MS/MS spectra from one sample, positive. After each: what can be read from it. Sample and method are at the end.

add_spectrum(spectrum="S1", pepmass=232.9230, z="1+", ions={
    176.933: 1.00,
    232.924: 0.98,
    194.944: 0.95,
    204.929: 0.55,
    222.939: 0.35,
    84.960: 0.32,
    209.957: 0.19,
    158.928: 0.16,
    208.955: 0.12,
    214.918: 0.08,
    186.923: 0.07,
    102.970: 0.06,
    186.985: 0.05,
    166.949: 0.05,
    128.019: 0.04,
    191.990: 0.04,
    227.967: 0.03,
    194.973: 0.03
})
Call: Reads as inorganic or metal-containing ion. RT 0.6 min.

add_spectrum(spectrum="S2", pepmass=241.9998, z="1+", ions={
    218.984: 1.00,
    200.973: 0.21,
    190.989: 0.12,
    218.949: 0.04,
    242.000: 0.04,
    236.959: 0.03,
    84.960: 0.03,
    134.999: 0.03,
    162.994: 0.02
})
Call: Reads as inorganic or metal-containing ion. RT 0.6 min.

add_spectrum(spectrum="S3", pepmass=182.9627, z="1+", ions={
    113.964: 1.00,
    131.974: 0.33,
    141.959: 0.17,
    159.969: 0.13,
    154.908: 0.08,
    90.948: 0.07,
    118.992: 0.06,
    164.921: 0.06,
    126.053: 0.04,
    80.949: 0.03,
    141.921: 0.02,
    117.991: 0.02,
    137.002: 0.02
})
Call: Reads as inorganic or metal-containing ion. RT 0.6 min.

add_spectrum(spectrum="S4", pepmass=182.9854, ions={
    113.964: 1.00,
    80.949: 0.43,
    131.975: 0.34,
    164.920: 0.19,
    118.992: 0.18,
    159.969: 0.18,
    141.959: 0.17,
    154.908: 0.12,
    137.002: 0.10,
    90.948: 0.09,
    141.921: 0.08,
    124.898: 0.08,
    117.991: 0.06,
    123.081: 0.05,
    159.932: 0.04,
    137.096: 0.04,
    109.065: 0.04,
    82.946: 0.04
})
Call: Reads as inorganic or metal-containing ion. RT 0.6 min.

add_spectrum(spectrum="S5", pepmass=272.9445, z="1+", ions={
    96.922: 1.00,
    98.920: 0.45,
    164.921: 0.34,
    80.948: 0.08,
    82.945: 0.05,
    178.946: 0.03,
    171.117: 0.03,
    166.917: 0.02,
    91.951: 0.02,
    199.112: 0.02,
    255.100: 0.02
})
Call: Reads as inorganic or metal-containing ion. RT 0.6 min.

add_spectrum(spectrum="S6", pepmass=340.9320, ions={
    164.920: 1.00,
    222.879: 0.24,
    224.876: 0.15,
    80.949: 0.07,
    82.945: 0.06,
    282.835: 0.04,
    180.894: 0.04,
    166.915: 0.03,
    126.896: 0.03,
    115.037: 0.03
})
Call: Reads as inorganic or metal-containing ion. RT 0.6 min.

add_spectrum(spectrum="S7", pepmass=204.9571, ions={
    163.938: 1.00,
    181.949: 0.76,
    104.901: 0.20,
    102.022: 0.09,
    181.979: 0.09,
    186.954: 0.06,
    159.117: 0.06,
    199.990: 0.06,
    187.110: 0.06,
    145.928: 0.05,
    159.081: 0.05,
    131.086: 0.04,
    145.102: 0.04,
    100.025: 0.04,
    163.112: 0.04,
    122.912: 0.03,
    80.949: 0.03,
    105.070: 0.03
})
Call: Reads as inorganic or metal-containing ion. A better scan would help confirm this. RT 0.6 min.

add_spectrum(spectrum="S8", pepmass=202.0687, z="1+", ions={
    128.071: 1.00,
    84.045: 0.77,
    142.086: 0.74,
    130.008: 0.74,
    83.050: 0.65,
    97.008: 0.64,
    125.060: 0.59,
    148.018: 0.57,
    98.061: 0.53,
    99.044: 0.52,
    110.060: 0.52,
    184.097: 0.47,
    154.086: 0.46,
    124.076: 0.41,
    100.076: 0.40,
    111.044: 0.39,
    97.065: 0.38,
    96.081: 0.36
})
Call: [M+Na]+ of C6H13NO5; best candidate, uncertain: Glucosamine, NC1C(O)OC(CO)C(O)C1O. Likely class: Organooxygen compounds. A better scan would help confirm this. RT 0.6 min.
Candidates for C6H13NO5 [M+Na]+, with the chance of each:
  Glucosamine, NC1C(O)OC(CO)C(O)C1O, p=0.54
  2-amino-3,4,5,6-tetrahydroxyhexanal, NC(C=O)C(O)C(O)C(O)CO, p=0.09
  something else, p=0.37

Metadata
Source given for the study: environmental samples
MS platform: Q Exactive
Preparation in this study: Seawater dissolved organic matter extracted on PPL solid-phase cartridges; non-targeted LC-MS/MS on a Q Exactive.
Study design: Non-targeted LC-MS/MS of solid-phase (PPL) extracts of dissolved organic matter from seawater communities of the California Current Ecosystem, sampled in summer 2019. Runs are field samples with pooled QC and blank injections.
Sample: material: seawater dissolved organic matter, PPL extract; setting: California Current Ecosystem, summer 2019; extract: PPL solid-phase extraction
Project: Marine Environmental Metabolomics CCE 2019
